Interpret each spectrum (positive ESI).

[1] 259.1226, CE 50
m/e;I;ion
58.0650;55;
167.0732;100;C12H9N+•
259.1215;41;C18H15N2+ (precursor)
ID: Ion formula probably C18H15N2+. Estimated probability 0.66. Elutes at 125 s.

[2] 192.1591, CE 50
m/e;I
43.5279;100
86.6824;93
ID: Composition C9H22NO3+; not identified further. A better scan would help confirm this. Some main peaks are unassigned, so the spectrum may be mixed. Elutes at 135 s.

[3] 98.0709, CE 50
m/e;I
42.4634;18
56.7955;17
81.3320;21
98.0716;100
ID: Composition C4H8N3+; not identified further. A better scan would help confirm this. Elutes at 315 s.

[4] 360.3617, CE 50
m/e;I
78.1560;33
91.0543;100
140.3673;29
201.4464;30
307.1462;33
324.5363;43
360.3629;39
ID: Composition C25H46N+; not identified further. A better scan would help confirm this. Some main peaks are unassigned, so the spectrum may be mixed. Elutes at 331 s.

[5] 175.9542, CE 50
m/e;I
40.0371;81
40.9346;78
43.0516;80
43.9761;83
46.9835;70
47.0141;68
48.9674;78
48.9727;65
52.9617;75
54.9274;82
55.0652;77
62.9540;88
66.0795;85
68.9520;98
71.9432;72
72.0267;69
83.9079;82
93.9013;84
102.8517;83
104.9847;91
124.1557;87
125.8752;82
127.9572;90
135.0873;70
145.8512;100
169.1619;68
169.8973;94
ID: Likely inorganic or metal-containing ion. Estimated probability 0.65. Elutes at 367 s.

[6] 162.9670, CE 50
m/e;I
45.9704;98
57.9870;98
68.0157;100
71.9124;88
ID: Likely inorganic or metal-containing ion. Estimated probability 0.65. Elutes at 389 s.

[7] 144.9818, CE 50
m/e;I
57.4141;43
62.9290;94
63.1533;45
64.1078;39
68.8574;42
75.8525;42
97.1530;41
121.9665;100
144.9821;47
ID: Likely inorganic or metal-containing ion. Estimated probability 0.80. The spectrum may be mixed. Elutes at 407 s.

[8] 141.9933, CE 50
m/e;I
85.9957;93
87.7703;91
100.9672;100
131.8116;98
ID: Likely inorganic or metal-containing ion. A better scan would help confirm this. Estimated probability 0.78. The spectrum may be mixed. Elutes at 419 s.

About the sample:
Acquired on: Thermo Orbitrap Exploris 240
This injection: run type: blank
Data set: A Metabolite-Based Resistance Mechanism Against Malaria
